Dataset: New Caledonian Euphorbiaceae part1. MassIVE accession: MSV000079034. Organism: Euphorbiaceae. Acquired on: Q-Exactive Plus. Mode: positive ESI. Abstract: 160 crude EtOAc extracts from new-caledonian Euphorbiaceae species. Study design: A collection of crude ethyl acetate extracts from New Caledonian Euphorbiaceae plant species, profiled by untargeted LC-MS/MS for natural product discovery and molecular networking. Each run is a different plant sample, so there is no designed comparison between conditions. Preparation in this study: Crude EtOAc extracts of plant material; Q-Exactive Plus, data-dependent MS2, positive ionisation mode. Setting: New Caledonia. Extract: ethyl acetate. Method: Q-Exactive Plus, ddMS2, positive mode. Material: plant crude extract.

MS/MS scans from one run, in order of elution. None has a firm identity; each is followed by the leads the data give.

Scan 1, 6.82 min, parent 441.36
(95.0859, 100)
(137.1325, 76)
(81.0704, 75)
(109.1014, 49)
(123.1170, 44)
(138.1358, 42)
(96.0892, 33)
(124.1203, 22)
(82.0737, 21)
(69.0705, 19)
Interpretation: Low-mass fragments fit 137.1325 C10H17+, 123.1170 C9H15+, 109.1014 C8H13+, 95.0859 C7H11+, 81.0704 C6H9+, 69.0705 C5H9+. Formula: undetermined. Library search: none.

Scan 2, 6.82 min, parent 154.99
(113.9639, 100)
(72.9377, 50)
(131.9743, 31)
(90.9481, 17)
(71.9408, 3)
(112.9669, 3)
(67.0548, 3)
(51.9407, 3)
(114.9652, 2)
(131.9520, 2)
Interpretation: Likely inorganic or metal-containing ion. Estimated probability 0.80.

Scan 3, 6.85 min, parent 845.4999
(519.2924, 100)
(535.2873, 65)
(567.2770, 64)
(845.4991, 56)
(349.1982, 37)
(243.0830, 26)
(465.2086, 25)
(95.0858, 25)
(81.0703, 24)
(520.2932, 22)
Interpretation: Low-mass fragments fit 95.0858 C7H11+, 81.0703 C6H9+. Formula: undetermined. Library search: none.

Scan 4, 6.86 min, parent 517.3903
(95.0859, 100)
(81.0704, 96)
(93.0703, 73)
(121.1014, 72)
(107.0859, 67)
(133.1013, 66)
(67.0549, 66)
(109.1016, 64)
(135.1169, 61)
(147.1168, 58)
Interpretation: Low-mass fragments fit 109.1016 C8H13+, 107.0859 C8H11+, 95.0859 C7H11+, 93.0703 C7H9+, 81.0704 C6H9+, 67.0549 C5H7+. Formula: undetermined. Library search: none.

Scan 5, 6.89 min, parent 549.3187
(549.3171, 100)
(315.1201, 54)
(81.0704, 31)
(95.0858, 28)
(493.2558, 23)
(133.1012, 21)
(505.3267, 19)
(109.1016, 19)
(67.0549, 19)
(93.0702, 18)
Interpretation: Low-mass fragments fit 109.1016 C8H13+, 95.0858 C7H11+, 93.0702 C7H9+, 81.0704 C6H9+, 67.0549 C5H7+. Formula: undetermined. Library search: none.

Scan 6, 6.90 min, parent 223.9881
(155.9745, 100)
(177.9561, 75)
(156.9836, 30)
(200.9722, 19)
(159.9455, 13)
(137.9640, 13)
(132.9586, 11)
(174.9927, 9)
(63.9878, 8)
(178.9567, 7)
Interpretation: Likely inorganic or metal-containing ion. Estimated probability 0.80.

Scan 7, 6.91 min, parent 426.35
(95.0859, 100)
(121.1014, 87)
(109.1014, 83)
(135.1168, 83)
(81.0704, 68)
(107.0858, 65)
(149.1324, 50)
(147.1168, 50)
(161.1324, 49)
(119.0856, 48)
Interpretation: Low-mass fragments fit 161.1324 C12H17+, 149.1324 C11H17+, 119.0856 C9H11+, 109.1014 C8H13+, 107.0858 C8H11+, 95.0859 C7H11+, 81.0704 C6H9+. Formula: undetermined. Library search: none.

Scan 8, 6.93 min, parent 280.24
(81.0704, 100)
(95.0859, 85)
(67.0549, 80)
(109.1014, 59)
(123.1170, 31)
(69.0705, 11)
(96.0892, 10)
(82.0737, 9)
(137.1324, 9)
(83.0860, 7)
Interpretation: Low-mass fragments fit 137.1324 C10H17+, 123.1170 C9H15+, 109.1014 C8H13+, 95.0859 C7H11+, 83.0860 C6H11+, 81.0704 C6H9+, 69.0705 C5H9+, 67.0549 C5H7+. Formula: undetermined. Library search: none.

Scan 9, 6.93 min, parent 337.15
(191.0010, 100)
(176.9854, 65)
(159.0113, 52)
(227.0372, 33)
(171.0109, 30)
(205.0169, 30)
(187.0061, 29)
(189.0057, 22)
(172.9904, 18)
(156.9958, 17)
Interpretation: Formula: undetermined. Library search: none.

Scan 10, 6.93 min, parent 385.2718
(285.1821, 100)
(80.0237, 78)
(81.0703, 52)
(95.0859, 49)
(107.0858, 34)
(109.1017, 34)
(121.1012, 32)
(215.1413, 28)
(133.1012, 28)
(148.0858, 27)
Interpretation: Low-mass fragments fit 109.1017 C8H13+, 107.0858 C8H11+, 95.0859 C7H11+, 81.0703 C6H9+. Formula: undetermined. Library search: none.

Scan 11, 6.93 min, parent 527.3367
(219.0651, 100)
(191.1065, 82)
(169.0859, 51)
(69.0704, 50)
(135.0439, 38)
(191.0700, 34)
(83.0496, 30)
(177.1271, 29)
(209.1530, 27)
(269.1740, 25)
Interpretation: Low-mass fragments fit 83.0496 C5H7O+, 69.0704 C5H9+. Formula: undetermined. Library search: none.

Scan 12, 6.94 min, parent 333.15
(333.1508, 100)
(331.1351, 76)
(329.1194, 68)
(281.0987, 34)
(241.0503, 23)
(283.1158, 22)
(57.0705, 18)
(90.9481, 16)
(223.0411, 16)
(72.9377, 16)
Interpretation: Probably not a sample metabolite as such: iron adduct ion, FeC16H27N3O+. This scan alone may not settle the call. Estimated probability 0.69.

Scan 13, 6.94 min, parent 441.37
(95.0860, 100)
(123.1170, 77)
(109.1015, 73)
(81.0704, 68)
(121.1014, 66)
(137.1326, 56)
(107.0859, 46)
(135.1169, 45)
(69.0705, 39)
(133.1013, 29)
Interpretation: Low-mass fragments fit 137.1326 C10H17+, 123.1170 C9H15+, 109.1015 C8H13+, 107.0859 C8H11+, 95.0860 C7H11+, 81.0704 C6H9+, 69.0705 C5H9+. Formula: undetermined. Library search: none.

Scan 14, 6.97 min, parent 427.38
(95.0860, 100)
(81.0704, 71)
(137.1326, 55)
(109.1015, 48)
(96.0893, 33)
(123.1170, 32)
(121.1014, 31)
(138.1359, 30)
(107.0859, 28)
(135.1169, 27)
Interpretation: Low-mass fragments fit 137.1326 C10H17+, 123.1170 C9H15+, 109.1015 C8H13+, 107.0859 C8H11+, 95.0860 C7H11+, 81.0704 C6H9+. Formula: undetermined. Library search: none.

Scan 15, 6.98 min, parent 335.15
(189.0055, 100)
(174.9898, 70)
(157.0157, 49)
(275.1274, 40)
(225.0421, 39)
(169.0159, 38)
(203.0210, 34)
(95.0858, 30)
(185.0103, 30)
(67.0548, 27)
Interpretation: Probably not a sample metabolite as such: nickel adduct ion, NiC16H27N3O+. This scan alone may not settle the call. Estimated probability 0.82.
